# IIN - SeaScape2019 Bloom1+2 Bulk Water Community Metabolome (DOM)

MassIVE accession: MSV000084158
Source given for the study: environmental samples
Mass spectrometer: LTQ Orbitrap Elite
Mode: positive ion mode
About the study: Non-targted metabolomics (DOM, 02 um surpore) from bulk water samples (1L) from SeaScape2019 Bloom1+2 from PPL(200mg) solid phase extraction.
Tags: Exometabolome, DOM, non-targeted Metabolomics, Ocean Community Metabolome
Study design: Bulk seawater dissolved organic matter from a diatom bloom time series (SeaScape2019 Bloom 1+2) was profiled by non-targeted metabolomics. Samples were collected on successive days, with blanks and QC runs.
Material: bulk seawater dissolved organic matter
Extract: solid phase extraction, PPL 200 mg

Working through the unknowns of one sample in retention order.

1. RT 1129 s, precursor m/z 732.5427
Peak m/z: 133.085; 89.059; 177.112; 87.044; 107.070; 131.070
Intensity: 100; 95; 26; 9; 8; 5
Likely formula C36H74O13 ([M+NH4]+, ion C36H78NO13+). Likely class: Organooxygen compounds. Estimated probability 0.78.
Structure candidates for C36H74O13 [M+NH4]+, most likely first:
CCCCCCCCCCCCOCCOCCOCCOCCOCCOCCOCCOCCOCCOCCOCCOCCO: 0.50
other: 0.50
Peaks:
m/z 177.112 C8H17O4+
m/z 133.085 C6H13O3+
m/z 131.070 C6H11O3+
m/z 107.070 C4H11O3+
m/z 89.059 C4H9O2+
m/z 87.044 C4H7O2+

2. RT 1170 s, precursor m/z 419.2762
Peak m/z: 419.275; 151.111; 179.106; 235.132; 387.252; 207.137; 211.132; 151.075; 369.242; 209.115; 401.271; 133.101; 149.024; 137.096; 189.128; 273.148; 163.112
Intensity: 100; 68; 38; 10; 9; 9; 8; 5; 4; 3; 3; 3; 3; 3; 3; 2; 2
Losses from the precursor: CH4O to 387.252. Ranked ion formulas (unconfirmed): C25H39O5+, score 0.59. Top candidate: [M+H]+ of C25H38O5. If C25H39O5+: assigned ions: 387.252 C24H35O4+, 369.242 C24H33O3+, 235.132 C14H19O3+, 211.132 C12H19O3+, 207.137 C13H19O2+, 179.106 C11H15O2+, 151.111 C10H15O+, 151.075 C9H11O2+, 133.101 C10H13+.

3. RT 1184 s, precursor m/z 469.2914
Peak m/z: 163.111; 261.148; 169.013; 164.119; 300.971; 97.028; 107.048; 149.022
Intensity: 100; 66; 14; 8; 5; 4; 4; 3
Best ion formula, uncertain: C29H41O5+. Estimated probability 0.51.
Peaks:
m/z 261.148 C16H21O3+
m/z 169.013 C7H5O5+
m/z 163.111 C11H15O+

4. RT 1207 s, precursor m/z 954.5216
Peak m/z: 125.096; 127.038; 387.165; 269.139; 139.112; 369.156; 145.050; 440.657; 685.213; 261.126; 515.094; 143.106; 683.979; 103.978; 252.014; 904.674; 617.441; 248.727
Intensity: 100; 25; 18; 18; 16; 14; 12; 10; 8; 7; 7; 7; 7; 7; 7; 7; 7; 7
[M+NH4]+ of C45H76O20; a weak lead is Macrostemonoside J, CC(CCC1(O)OC2CC3C4CCC5CC(OC6OC(CO)C(O)C(O)C6OC6OC(CO)C(O)C(O)C6O)C(O)CC5(C)C4CCC3(C)C2C1C)COC1OC(CO)C(O)C(O)C1O or something close to it. Estimated probability 0.58.
Peaks:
m/z 387.165 C18H27O9+
m/z 369.156 C21H23NO5+•
m/z 269.139 C17H19NO2+•
m/z 261.126 C19H17O+
m/z 252.014 C10H6NO7+
m/z 145.050 C6H9O4+
m/z 143.106 C8H15O2+
m/z 139.112 C9H15O+
m/z 127.038 C6H7O3+
m/z 125.096 C8H13O+

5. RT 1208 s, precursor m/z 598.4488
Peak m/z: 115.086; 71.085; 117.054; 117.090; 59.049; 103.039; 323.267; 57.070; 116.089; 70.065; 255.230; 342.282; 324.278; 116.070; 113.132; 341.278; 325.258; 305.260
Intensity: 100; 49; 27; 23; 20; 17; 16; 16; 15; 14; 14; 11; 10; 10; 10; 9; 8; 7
Small ions: 117.090 C6H13O2+, 117.054 C5H9O3+, 116.070 C5H10NO2+, 115.086 C5H11N2O+, 113.132 C8H17+, 103.039 C4H7O3+, 71.085 C5H11+, 70.065 C4H8N+, 59.049 C3H7O+, 57.070 C4H9+.

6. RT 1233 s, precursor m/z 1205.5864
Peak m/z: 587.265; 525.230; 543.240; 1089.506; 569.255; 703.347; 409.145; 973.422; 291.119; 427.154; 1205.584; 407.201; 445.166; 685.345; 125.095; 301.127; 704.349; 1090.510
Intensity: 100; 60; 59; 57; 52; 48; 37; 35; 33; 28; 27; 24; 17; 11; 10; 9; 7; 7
Small ions: 125.095 C8H13O+.

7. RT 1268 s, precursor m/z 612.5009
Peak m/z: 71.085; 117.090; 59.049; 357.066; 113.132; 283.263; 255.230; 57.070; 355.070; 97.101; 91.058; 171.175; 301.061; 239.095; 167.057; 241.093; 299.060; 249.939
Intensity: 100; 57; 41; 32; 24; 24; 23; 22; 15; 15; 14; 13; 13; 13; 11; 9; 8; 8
Likely formula C32H66O9 ([M+NH4]+, ion C32H70NO9+). Likely class: Organooxygen compounds. Estimated probability 0.90.
Structure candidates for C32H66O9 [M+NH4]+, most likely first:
CCCCCCCCOCC(C)OCC(C)OCC(C)OCC(C)OCC(C)OCC(C)OCC(C)OCC(C)O (in silico): 0.19
other: 0.81
Peaks:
m/z 283.263 C18H35O2+
m/z 255.230 C16H31O2+
m/z 167.057 C8H9NO3+•
m/z 117.090 C6H13O2+
m/z 113.132 C8H17+
m/z 97.101 C7H13+
m/z 71.085 C5H11+
m/z 59.049 C3H7O+
m/z 57.070 C4H9+

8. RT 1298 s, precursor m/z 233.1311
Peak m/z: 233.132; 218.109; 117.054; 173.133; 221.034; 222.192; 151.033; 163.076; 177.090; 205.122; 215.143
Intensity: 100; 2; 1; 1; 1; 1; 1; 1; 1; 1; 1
Best ion formula, uncertain: C18H17+. The call may need more than this one scan.

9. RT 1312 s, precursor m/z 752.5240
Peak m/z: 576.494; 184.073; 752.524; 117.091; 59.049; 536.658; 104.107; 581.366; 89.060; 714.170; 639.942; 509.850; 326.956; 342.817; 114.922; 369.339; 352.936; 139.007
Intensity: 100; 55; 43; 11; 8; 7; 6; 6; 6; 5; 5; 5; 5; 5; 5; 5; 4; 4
Losses from the precursor: C6H8O6 to 576.494. Small ions: 117.091 C6H13O2+, 104.107 C5H14NO+, 89.060 C4H9O2+, 59.049 C3H7O+.

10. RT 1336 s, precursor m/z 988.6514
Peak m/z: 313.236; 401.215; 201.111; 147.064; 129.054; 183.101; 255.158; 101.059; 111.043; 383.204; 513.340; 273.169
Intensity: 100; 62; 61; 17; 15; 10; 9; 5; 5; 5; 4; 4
Best ion formula, uncertain: C52H94NO16+. Estimated probability 0.64.
Peaks:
m/z 513.340 C28H49O8+
m/z 401.215 C20H33O8+
m/z 383.204 C20H31O7+
m/z 313.236 C18H33O4+
m/z 255.158 C14H23O4+
m/z 201.111 C10H17O4+
m/z 183.101 C10H15O3+
m/z 147.064 C6H11O4+
m/z 129.054 C6H9O3+
m/z 111.043 C6H7O2+
m/z 101.059 C5H9O2+

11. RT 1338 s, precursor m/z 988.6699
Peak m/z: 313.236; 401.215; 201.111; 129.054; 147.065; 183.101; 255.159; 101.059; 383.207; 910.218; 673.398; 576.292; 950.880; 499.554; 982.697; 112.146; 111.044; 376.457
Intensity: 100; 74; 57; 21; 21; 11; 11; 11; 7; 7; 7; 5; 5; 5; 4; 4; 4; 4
Small ions: 147.065 C6H11O4+, 129.054 C6H9O3+, 101.059 C5H9O2+.

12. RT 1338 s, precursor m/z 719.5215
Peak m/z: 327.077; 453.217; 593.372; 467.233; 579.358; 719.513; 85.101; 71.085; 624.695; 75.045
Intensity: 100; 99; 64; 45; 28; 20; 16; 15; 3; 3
Small ions: 85.101 C6H13+, 71.085 C5H11+.

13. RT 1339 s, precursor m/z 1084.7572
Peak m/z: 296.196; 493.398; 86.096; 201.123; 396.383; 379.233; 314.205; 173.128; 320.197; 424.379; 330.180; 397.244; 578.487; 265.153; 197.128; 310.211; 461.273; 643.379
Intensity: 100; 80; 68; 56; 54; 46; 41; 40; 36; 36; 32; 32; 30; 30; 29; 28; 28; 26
Small ions: 173.128 C8H17N2O2+, 86.096 C5H12N+. Commonly read as 86.096 (leucine or isoleucine immonium), though other structures fit.

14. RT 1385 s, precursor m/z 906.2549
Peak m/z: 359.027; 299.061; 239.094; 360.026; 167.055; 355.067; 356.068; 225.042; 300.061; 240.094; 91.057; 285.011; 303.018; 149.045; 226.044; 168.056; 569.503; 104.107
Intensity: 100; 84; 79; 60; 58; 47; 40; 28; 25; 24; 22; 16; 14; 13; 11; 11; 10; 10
Likely siloxane background ion. Estimated probability 0.95.

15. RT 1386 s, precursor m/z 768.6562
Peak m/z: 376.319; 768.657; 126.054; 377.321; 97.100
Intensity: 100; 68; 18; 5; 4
Best ion formula, uncertain: C48H86N3O4+. Estimated probability 0.57.
Peaks:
m/z 768.657 C48H86N3O4+ (precursor)
m/z 376.319 C24H42NO2+
m/z 126.054 C6H8NO2+
m/z 97.100 C7H13+
